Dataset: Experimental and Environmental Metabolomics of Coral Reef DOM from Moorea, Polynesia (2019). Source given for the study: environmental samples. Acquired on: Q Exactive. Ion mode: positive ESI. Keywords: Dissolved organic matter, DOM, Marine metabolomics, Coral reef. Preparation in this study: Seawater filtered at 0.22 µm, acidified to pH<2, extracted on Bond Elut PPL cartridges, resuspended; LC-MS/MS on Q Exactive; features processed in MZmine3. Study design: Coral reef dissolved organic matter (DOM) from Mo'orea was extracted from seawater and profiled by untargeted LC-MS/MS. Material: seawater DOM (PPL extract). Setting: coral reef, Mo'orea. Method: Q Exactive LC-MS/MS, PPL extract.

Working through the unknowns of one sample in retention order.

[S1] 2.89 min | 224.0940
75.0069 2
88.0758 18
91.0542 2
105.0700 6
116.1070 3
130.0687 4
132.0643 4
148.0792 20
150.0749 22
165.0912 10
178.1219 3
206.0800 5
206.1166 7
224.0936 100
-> Small ions: 116.1070 C6H14NO+, 105.0700 C8H9+, 91.0542 C7H7+, 88.0758 C4H10NO+. No formula scored well. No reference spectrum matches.

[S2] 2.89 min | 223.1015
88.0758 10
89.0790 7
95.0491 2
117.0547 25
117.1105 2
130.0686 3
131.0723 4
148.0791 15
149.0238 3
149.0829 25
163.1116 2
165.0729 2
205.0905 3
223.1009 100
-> Tentative composition C9H20NOS2+. What was isolated is the M+1 isotope of that ion.

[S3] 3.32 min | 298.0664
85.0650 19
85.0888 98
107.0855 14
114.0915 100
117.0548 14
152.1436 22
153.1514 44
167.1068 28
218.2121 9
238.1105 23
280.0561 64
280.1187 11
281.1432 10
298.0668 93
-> Neutral losses: H2O to 280.0561. Small ions: 117.0548 C5H9O3+, 85.0650 C5H9O+. Ranked ion formulas (unconfirmed): C14H17ClNO2S+, score 0.49; C11H12N3O7+, score 0.18. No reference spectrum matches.

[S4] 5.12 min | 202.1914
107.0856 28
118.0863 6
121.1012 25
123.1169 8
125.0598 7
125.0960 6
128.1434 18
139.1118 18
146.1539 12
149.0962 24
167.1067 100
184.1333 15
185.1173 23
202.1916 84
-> Small ions: 146.1539 C8H20NO+, 128.1434 C8H18N+. No formula scored well. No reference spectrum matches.

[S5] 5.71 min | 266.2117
85.0649 4 C5H9O+
86.0966 12 C5H12N+
114.0915 4 C6H12NO+
135.0805 3 C9H11O+
137.0598 63 C8H9O2+
137.1326 4 C10H17+
147.1169 4 C11H15+
151.0753 6 C9H11O2+
165.1276 5 C11H17O+
175.1118 14
193.1225 50 C12H17O2+
210.1492 7 C12H20NO2+
251.1884 4
266.2118 100 precursor
-> C16H28NO2+; most likely C16H27NO2 as [M+H]+. No structure assigned.

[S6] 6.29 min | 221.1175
107.0857 36 C8H11+
119.0856 43 C9H11+
133.1012 43 C10H13+
137.0962 39 C9H13O+
157.1014 41 C12H13+
161.0962 52 C11H13O+
161.1325 39
163.0756 36 C10H11O2+
175.1118 100 C12H15O+
179.1070 42 C11H15O2+
179.1429 34
203.1063 79 C13H15O2+
203.1431 59
221.1168 88 precursor
-> C13H17O3+; most likely C13H16O3 as [M+H]+. No structure assigned.

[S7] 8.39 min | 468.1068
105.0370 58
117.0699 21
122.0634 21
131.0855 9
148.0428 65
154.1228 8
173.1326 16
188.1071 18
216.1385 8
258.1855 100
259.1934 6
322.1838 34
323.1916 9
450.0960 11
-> Neutral losses: H2O to 450.0960. Small ions: 173.1326 C13H17+, 154.1228 C9H16NO+, 131.0855 C10H11+, 117.0699 C9H9+. No formula scored well. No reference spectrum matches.

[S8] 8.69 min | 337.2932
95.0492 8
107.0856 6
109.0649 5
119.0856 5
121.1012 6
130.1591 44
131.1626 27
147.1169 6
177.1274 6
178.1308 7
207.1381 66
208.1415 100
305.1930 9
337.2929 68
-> Tentative composition C21H38NO2+. What was isolated is the M+1 isotope of that ion.

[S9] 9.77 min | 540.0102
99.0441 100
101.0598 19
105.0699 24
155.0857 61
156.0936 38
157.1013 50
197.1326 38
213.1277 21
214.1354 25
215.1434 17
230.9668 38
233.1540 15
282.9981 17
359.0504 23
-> Small ions: 157.1013 C12H13+, 155.0857 C12H11+, 105.0699 C8H9+, 101.0598 C5H9O2+, 99.0441 C5H7O2+. No formula scored well. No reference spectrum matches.

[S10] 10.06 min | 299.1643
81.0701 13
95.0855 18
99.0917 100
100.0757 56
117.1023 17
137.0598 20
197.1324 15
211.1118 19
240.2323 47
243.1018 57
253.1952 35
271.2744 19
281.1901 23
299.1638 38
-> Tentative composition C19H23O3+.

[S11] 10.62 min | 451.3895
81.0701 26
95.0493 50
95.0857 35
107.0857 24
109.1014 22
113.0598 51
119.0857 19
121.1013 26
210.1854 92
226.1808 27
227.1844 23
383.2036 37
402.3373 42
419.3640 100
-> Neutral losses: CH4O to 419.3640. Ranked ion formulas (unconfirmed): C27H51N2O3+, score 0.76. If right, neutral C27H50N2O3, [M+H]+. If C27H51N2O3+: main product ions: 419.3640 C26H47N2O2+, 402.3373 C26H44NO2+, 226.1808 C13H24NO2+, 210.1854 C13H24NO+, 121.1013 C9H13+, 119.0857 C9H11+, 113.0598 C6H9O2+, 109.1014 C8H13+, 107.0857 C8H11+, 95.0857 C7H11+, 95.0493 C6H7O+, 81.0701 C6H9+. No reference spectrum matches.

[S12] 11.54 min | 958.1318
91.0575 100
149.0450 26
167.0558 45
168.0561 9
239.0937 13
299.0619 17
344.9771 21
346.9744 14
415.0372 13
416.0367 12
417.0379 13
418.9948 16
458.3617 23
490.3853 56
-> Small ions: 168.0561 C10H6N3+, 149.0450 C5H9O5+. No formula scored well. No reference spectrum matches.
